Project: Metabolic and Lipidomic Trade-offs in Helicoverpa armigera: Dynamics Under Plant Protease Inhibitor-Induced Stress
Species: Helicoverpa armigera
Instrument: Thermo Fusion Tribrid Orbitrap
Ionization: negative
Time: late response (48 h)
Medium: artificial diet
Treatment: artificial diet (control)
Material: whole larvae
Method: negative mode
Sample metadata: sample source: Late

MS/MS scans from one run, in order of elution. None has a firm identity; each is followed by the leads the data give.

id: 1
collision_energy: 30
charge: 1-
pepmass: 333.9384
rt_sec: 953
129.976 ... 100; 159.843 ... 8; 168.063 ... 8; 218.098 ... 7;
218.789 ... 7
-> Reads as inorganic or metal-containing ion. Confidence 0.65.

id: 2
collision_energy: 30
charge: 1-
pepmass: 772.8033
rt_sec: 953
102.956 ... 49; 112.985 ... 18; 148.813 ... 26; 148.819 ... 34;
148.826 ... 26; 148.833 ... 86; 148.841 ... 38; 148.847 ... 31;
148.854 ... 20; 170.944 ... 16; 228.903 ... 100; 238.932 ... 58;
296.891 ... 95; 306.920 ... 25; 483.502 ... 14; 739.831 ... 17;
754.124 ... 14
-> Reads as salt cluster ion (C10H10O20Cl2Na11-). Confidence 0.65.

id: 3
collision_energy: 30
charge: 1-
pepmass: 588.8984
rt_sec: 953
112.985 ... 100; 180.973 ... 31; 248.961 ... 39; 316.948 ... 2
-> Reads as inorganic or metal-containing ion. Confidence 0.80.

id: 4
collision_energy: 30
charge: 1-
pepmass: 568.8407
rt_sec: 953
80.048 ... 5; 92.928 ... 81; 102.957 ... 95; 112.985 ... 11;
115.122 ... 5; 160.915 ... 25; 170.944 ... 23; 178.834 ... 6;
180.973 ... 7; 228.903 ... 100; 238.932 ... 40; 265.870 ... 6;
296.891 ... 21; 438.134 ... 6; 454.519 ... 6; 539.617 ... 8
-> Reads as inorganic or metal-containing ion. Confidence 0.80.

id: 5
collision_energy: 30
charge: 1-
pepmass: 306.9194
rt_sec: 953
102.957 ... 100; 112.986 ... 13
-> Reads as salt cluster ion (C4H4O8ClNa4-). Confidence 0.97.

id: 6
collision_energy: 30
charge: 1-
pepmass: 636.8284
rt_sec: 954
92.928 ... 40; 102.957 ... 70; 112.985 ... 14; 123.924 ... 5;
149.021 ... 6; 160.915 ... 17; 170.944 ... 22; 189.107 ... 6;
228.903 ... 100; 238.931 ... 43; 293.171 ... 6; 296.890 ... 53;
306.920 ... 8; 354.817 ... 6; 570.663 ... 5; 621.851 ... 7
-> Reads as inorganic or metal-containing ion. Confidence 0.80.

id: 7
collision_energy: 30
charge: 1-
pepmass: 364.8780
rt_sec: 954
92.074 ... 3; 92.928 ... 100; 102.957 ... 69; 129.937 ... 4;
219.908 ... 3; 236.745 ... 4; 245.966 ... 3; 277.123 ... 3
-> Reads as inorganic or metal-containing ion. Confidence 0.65.

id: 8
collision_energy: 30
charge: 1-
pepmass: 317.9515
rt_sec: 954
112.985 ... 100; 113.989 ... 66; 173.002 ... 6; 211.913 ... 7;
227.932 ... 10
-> Reads as inorganic or metal-containing ion. A better scan would help confirm this. Confidence 0.78.

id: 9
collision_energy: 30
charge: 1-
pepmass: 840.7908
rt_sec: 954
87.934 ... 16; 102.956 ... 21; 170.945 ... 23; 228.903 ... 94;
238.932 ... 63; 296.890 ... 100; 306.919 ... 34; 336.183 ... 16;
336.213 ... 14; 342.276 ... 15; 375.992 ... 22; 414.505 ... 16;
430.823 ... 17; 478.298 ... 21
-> Reads as salt cluster ion (C11H11O22Cl2Na12-). Confidence 0.87.

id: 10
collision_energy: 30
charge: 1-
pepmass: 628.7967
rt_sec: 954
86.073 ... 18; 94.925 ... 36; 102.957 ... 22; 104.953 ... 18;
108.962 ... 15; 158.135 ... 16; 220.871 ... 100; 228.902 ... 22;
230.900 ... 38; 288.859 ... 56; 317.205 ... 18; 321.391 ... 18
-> Reads as inorganic or metal-containing ion. Confidence 0.80.

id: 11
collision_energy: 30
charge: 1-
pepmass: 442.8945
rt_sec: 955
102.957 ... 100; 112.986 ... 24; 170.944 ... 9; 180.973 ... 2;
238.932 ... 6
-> Reads as inorganic or metal-containing ion. Confidence 0.80.

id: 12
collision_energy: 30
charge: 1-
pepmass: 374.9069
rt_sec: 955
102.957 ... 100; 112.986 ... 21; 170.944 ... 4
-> Reads as salt cluster ion (C5H5O10ClNa5-). Confidence 0.97.

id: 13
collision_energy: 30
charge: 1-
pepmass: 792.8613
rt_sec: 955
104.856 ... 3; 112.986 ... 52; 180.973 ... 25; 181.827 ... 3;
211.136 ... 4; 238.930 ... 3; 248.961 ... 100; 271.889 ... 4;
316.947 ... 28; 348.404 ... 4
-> Reads as salt cluster ion (C12H8O20F6Na9-). Confidence 0.64.

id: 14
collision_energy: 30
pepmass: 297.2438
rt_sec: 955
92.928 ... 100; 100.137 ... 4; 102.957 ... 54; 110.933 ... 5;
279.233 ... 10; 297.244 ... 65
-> Reads as inorganic or metal-containing ion. Confidence 0.80. The spectrum may be mixed.

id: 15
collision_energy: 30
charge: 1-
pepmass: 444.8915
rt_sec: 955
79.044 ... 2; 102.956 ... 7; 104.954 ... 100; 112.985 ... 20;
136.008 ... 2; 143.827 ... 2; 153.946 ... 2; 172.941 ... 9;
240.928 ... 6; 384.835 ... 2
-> Reads as inorganic or metal-containing ion. Confidence 0.80.

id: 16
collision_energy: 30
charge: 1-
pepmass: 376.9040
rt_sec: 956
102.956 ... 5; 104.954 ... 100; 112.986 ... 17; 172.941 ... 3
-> Reads as inorganic or metal-containing ion. Confidence 0.80.

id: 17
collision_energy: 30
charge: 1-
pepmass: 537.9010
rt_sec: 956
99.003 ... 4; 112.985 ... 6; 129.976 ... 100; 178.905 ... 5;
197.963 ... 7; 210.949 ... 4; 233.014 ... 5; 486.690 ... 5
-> Reads as inorganic or metal-containing ion. Confidence 0.80.

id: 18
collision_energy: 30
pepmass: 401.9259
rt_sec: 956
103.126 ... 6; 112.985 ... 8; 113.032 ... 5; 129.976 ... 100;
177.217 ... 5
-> Reads as inorganic or metal-containing ion. Confidence 0.65.

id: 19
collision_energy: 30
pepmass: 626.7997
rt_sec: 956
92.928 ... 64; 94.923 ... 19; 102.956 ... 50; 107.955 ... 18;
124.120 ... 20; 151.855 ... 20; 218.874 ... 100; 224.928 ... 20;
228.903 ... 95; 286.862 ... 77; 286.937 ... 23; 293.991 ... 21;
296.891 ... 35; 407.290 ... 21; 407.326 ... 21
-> Reads as inorganic or metal-containing ion. Confidence 0.80.
